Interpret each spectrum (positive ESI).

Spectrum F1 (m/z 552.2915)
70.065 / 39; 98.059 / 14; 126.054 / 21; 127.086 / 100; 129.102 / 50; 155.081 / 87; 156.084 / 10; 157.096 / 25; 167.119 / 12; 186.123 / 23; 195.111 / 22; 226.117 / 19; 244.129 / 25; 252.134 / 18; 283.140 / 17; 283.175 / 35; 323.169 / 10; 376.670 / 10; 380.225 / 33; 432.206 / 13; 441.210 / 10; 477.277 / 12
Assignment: Small ions: 70.065 C4H8N+. Possible markers: 70.065 (proline immonium). Retention 2.5 min.

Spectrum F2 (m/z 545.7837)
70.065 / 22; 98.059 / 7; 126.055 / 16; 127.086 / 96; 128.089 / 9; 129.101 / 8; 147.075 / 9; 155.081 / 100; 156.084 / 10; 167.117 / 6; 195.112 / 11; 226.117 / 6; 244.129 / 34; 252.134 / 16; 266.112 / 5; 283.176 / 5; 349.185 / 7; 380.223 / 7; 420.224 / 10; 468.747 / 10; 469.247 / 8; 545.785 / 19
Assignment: Small ions: 147.075 C5H11N2O3+, 70.065 C4H8N+. Possible markers: 70.065 (proline immonium). Retention 2.5 min.

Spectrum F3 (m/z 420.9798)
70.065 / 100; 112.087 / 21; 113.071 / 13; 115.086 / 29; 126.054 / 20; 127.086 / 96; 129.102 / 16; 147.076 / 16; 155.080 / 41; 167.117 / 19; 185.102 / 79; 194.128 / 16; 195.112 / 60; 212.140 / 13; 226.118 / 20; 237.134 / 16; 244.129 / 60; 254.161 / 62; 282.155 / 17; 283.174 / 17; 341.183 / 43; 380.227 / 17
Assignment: Small ions: 115.086 C5H11N2O+, 70.065 C4H8N+. Possible markers: 70.065 (proline immonium). Retention 2.6 min.

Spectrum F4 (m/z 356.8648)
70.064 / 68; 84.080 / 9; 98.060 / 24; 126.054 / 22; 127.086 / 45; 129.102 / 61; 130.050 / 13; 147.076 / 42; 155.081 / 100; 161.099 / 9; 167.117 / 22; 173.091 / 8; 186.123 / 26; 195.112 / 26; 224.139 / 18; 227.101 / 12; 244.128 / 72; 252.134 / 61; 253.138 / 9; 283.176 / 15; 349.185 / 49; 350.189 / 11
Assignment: Small ions: 84.080 C5H10N+, 70.064 C4H8N+. Possible markers: 70.064 (proline immonium). Retention 2.6 min.

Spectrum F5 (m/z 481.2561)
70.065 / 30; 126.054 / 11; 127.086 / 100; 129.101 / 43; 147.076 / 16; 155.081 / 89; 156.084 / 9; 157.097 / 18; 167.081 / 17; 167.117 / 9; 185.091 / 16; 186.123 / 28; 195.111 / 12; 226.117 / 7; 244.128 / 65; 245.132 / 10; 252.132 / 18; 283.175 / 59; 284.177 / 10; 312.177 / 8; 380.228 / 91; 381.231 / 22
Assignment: Small ions: 70.065 C4H8N+. Possible markers: 70.065 (proline immonium). Retention 2.6 min.

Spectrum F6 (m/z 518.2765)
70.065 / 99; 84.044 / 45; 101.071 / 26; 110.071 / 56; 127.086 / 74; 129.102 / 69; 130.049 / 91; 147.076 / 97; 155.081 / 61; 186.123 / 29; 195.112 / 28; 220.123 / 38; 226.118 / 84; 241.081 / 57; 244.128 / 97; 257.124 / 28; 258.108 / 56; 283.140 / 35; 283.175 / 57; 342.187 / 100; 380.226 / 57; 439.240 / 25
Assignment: Small ions: 101.071 C4H9N2O+, 70.065 C4H8N+. Possible markers: 70.065 (proline immonium). Retention 2.6 min.

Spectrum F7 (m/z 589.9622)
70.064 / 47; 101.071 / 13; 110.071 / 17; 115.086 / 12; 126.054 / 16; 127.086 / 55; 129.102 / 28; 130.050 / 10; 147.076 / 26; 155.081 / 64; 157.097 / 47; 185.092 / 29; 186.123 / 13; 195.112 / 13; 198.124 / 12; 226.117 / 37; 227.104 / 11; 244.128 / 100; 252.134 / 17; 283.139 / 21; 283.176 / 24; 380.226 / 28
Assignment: Small ions: 115.086 C5H11N2O+, 101.071 C4H9N2O+, 70.064 C4H8N+. Possible markers: 70.064 (proline immonium). Retention 2.6 min.

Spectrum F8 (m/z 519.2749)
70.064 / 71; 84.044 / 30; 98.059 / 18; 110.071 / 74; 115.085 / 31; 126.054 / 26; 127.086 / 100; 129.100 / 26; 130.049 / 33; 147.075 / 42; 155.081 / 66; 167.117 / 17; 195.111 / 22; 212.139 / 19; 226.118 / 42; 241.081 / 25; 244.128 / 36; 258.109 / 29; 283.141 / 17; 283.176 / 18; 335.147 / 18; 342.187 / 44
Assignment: Small ions: 147.075 C5H11N2O3+, 115.085 C5H11N2O+, 70.064 C4H8N+. Possible markers: 70.064 (proline immonium). Retention 2.6 min.

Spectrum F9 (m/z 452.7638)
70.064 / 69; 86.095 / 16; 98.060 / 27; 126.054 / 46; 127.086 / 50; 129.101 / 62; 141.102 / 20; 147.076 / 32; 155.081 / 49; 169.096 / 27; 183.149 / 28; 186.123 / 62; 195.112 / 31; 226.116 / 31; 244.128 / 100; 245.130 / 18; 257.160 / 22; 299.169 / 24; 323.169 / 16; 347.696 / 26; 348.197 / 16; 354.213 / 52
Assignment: Small ions: 86.095 C5H12N+, 70.064 C4H8N+. Possible markers: 86.095 (leucine or isoleucine immonium), 70.064 (proline immonium). Retention 2.6 min.

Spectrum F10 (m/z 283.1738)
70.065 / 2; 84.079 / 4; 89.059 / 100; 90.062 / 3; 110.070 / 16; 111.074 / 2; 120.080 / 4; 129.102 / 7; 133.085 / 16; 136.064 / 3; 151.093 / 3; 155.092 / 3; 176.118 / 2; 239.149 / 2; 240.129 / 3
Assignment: [M+H]+ of C12H26O7, probably Hexaethylene glycol, OCCOCCOCCOCCOCCOCCO. Likely class: Organooxygen compounds. (p = 0.85). Retention 2.7 min.
Assigned peaks: 133.085: C6H13O3+ (piece *CCOCCOCCO); 89.059: C4H9O2+ (piece *CCOCCO)
Ranked candidates for C12H26O7 [M+H]+: Hexaethylene glycol, OCCOCCOCCOCCOCCOCCO (0.85); something else (0.15)

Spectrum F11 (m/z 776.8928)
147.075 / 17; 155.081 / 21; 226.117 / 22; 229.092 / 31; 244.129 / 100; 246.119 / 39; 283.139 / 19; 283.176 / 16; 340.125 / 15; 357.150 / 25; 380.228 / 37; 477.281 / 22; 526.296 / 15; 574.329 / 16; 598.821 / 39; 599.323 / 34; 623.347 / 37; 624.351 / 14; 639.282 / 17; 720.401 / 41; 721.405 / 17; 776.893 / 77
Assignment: No annotation. Retention 2.7 min.

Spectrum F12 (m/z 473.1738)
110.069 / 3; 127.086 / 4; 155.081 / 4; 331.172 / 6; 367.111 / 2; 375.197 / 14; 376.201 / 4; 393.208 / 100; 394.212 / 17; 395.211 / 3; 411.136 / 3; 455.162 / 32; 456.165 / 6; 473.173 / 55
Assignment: Ion C16H35NaO12P+, likely [M+Na]+ of C16H35O12P; structure open. A better scan would help confirm this. (p = 0.74). Retention 2.7 min.
Assigned peaks: 473.173: precursor; 455.162: C16H33NaO11P+ (loss of H2O); 393.208: C16H34NaO9+ (loss of HPO3); 375.197: C16H32NaO8+ (loss of H3PO4); 331.172: C14H28NaO7+ (loss of C2H7O5P)
Ranked candidates for C16H35O12P [M+Na]+: O=P(O)(O)OCCOCCOCCOCCOCCOCCOCCOCCO (in silico) (0.14); something else (0.86)

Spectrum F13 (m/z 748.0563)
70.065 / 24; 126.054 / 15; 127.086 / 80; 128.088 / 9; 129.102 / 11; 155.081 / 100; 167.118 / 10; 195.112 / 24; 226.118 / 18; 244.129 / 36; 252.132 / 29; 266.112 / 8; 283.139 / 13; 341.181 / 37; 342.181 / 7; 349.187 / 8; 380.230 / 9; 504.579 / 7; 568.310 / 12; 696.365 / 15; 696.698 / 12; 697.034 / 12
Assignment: Small ions: 70.065 C4H8N+. Possible markers: 70.065 (proline immonium). Retention 2.7 min.

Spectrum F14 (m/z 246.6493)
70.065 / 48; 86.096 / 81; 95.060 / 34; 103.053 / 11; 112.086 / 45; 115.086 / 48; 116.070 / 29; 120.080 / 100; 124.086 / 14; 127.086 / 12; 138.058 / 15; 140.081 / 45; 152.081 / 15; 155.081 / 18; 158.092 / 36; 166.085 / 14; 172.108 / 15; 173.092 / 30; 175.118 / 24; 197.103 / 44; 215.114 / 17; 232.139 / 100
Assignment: Unassigned. Retention 2.7 min.

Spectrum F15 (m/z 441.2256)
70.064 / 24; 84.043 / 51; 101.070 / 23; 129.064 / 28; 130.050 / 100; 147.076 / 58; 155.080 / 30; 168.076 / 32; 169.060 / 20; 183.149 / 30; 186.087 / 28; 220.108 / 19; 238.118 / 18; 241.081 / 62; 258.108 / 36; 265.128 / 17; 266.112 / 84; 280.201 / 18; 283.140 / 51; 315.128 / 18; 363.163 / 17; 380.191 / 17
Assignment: Small ions: 101.070 C4H9N2O+, 70.064 C4H8N+. Possible markers: 70.064 (proline immonium). Retention 2.7 min.

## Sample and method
Source: Homo sapiens
Instrument: maXis
Study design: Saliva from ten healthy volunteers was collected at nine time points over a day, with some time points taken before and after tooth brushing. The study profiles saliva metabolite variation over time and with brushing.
Time: time point 2
Extract: methanol
Material: saliva
Treatment: after tooth brushing
Project: SEED - Saliva Metabolomics
MassIVE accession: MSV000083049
